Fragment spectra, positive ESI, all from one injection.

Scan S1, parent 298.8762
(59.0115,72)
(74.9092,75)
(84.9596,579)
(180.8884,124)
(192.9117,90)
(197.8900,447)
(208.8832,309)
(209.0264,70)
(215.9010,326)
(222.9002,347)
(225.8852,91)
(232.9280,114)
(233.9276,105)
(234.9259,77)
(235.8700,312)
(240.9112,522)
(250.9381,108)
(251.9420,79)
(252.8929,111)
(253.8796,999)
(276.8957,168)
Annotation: Reads as inorganic or metal-containing ion. (p = 0.80). It comes off at 11.9 min.

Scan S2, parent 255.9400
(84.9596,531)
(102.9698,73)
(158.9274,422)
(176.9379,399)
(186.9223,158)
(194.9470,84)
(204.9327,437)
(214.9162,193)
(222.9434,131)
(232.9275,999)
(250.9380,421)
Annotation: Reads as inorganic or metal-containing ion. (p = 0.80). It comes off at 11.9 min.

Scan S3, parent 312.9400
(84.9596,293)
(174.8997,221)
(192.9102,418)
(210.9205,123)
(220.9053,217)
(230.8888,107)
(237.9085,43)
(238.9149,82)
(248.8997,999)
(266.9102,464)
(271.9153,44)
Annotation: Reads as inorganic or metal-containing ion. (p = 0.80). It comes off at 12.0 min.

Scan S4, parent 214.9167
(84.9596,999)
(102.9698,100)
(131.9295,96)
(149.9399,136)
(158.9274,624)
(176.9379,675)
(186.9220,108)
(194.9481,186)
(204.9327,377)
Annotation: Reads as inorganic or metal-containing ion. (p = 0.80). It comes off at 12.0 min.

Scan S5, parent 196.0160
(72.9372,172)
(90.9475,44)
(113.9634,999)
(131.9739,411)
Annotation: Reads as inorganic or metal-containing ion. (p = 0.80). It comes off at 12.0 min.

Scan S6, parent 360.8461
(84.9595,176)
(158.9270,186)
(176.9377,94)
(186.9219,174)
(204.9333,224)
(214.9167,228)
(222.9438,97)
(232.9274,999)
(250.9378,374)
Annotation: Reads as inorganic or metal-containing ion. (p = 0.80). It comes off at 12.0 min.

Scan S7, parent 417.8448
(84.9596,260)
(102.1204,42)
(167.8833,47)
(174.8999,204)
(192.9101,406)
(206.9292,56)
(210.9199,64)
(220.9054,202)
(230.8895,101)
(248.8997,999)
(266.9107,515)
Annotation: Reads as inorganic or metal-containing ion. (p = 0.80). It comes off at 12.0 min.

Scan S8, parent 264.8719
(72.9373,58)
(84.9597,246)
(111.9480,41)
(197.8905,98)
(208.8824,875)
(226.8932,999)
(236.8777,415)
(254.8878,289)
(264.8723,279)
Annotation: Reads as inorganic or metal-containing ion. (p = 0.80). It comes off at 12.0 min.

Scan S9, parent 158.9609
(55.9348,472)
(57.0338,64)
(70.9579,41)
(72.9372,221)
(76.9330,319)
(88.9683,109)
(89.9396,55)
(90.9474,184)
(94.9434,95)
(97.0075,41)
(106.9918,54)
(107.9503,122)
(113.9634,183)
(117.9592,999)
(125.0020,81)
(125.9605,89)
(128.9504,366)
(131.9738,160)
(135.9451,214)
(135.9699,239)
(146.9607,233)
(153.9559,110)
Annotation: Reads as inorganic or metal-containing ion. (p = 0.80). It comes off at 12.0 min.

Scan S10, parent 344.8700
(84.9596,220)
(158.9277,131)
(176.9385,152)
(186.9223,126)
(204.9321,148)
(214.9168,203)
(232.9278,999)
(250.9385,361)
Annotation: Reads as inorganic or metal-containing ion. (p = 0.80). It comes off at 12.0 min.

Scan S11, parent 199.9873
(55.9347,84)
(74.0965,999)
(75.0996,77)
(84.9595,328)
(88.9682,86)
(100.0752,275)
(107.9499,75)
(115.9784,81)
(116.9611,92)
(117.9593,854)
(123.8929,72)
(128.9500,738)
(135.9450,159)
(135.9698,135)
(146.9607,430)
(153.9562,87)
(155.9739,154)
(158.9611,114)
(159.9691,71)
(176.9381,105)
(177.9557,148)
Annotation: Reads as inorganic or metal-containing ion. (p = 0.80). It comes off at 12.0 min.

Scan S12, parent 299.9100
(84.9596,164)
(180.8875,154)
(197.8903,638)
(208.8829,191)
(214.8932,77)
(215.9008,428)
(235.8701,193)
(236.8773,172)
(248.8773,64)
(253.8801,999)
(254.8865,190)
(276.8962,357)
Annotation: Reads as inorganic or metal-containing ion. (p = 0.80). It comes off at 12.0 min.

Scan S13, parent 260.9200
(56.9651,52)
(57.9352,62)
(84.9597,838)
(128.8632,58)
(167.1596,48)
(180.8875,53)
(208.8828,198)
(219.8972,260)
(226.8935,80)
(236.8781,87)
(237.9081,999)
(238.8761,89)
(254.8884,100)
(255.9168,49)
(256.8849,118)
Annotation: Reads as inorganic or metal-containing ion. (p = 0.80). It comes off at 12.0 min.

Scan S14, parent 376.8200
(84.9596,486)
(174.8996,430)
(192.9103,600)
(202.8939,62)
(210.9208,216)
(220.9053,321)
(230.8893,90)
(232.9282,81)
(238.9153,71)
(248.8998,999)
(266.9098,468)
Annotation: Reads as inorganic or metal-containing ion. (p = 0.80). It comes off at 12.0 min.

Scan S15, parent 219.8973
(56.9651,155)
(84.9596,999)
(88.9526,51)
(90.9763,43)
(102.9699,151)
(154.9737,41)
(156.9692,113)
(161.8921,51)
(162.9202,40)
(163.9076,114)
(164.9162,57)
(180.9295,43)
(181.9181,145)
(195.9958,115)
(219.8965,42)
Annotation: Reads as inorganic or metal-containing ion. (p = 0.80). It comes off at 12.0 min.

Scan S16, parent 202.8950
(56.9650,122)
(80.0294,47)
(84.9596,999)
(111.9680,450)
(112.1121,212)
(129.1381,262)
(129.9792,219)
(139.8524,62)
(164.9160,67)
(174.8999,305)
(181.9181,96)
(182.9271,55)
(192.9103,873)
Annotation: Reads as inorganic or metal-containing ion. (p = 0.80). It comes off at 12.0 min.

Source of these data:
Organism or sample type: Mus musculus
Mass spectrometer: Q Exactive
Preparation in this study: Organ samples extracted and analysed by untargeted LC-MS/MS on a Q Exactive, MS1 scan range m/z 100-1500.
Material: brain
Sex: female
Dataset: ABX 3D Mouse Plates 22-28
